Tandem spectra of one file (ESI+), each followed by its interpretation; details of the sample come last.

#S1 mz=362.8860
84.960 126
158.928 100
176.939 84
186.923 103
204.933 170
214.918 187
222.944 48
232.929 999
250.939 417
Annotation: Likely inorganic or metal-containing ion. Confidence 0.80. RT 12 s.

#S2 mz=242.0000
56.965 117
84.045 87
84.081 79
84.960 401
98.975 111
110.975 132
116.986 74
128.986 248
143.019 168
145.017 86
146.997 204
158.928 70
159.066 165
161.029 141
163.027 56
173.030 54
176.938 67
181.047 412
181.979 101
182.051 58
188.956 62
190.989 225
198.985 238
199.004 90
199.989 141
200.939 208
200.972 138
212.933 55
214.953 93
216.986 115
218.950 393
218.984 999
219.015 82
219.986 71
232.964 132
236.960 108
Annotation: Likely inorganic or metal-containing ion. Confidence 0.80. RT 14 s.

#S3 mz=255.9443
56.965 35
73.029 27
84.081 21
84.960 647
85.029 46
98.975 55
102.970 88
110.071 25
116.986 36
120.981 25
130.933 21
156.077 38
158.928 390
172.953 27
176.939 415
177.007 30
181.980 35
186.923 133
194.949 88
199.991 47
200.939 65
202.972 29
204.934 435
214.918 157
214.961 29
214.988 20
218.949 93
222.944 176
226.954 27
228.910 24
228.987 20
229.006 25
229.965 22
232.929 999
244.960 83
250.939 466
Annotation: Likely inorganic or metal-containing ion. Confidence 0.80. RT 13 s.

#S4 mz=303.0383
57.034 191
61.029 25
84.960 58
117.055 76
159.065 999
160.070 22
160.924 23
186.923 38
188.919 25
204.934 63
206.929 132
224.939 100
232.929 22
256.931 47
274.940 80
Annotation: Likely inorganic or metal-containing ion. Confidence 0.80. RT 12 s.

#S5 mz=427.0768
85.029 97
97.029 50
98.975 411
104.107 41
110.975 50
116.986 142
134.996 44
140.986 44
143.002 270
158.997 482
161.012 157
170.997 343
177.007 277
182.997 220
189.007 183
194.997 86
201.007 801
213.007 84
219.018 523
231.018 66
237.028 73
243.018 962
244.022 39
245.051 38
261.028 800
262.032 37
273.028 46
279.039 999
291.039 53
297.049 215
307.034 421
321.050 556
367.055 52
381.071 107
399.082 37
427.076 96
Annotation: Likely metal adduct ion. Confidence 0.58. RT 15 s.

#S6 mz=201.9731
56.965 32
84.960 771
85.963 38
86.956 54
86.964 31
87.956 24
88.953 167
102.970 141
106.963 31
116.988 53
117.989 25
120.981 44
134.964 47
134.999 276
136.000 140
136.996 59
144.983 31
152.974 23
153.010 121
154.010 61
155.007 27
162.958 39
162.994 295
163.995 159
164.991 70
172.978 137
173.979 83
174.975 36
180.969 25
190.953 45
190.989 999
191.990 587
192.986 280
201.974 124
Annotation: Reads as calcium adduct ion (CaC9H5NCl+). Confidence 0.64. RT 12 s.

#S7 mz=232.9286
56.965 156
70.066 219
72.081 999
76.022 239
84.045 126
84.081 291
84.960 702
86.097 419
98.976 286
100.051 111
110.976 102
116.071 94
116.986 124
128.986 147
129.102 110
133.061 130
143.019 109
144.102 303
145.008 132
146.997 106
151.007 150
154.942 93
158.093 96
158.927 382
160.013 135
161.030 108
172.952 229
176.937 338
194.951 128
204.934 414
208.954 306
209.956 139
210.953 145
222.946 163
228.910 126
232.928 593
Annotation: Mass differences fit CO to 204.934. Formula: undetermined. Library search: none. RT 15 s.

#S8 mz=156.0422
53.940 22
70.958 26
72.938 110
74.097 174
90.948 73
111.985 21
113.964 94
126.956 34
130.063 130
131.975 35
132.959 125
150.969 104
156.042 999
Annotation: Likely inorganic or metal-containing ion. A better scan would help confirm this. Confidence 0.78. RT 4 s.

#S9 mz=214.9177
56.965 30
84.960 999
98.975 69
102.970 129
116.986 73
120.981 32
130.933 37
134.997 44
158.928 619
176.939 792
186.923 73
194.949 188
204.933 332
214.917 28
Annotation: Likely inorganic or metal-containing ion. Confidence 0.80. RT 11 s.

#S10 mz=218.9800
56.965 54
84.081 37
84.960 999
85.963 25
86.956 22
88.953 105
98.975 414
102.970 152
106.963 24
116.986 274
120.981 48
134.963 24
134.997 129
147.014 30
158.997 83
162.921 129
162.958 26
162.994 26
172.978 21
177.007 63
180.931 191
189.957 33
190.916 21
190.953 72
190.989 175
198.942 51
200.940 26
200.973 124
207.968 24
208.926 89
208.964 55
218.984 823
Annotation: Likely inorganic or metal-containing ion. Confidence 0.80. RT 13 s.

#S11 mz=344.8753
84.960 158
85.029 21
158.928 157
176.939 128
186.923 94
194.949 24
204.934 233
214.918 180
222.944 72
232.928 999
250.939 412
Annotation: Likely inorganic or metal-containing ion. Confidence 0.80. RT 13 s.

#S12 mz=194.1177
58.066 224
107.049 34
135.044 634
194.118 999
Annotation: [M]+ of C11H16NO2; best candidate, uncertain: (4-carboxyphenyl)methyl-trimethylazanium, C[N+](C)(C)Cc1ccc(C(=O)O)cc1. Confidence 0.58. RT 3 s.
Assigned peaks: 58.066 = C3H8N+; 107.049 = C7H7O+ loss of C4H9NO; 135.044 = C8H7O2+ loss of C3H9N; 194.118 = C11H16NO2+ precursor
Ranked candidates for C11H16NO2 [M]+: (4-carboxyphenyl)methyl-trimethylazanium, C[N+](C)(C)Cc1ccc(C(=O)O)cc1, p=58%; (3-carboxyphenyl)methyl-trimethylazanium, C[N+](C)(C)Cc1cccc(C(=O)O)c1, p=6%; not listed, p=36%

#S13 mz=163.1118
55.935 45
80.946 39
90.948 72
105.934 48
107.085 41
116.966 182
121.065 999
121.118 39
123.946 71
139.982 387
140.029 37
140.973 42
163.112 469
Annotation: Likely formula C11H14O ([M+H]+, ion C11H15O+). Confidence 0.89. RT 3 s.
Assigned peaks: 107.085 = C8H11+ loss of C3H4O; 121.065 = C8H9O+ loss of C3H6; 163.112 = C11H15O+ precursor
Ranked candidates for C11H14O [M+H]+: 4'-Isopropylacetophenone, CC(=O)c1ccc(C(C)C)cc1, p=44%; not listed, p=56%

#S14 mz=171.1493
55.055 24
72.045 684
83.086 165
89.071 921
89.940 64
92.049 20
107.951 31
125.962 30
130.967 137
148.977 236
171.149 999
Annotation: Likely formula C9H18N2O ([M+H]+, ion C9H19N2O+). Confidence 0.88. RT 3 s.
Assigned peaks: 72.045 = C3H6NO+ loss of C6H13N; 83.086 = C6H11+ loss of C3H8N2O; 89.071 = C3H9N2O+ loss of C6H10; 171.149 = C9H19N2O+ precursor
Ranked candidates for C9H18N2O [M+H]+: 3-Cyclohexyl-1,1-dimethylurea, CN(C)C(=O)NC1CCCCC1, p=25%; not listed, p=75%

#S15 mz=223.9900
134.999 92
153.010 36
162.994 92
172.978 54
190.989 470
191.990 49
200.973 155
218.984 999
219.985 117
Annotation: Likely metal adduct ion. Confidence 0.58. RT 12 s.

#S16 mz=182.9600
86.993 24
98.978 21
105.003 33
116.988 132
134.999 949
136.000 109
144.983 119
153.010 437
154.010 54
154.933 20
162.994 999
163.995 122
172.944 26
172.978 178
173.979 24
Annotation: Reads as calcium adduct ion (CaC6H2NO2Na+). Confidence 0.59. RT 12 s.

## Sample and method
Organism: Mus musculus
Mass spectrometer: Q Exactive
Method: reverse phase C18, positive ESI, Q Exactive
Extract: methanol-water (1:1)
Data set: ABX 3D Mouse Plates 1-16
MassIVE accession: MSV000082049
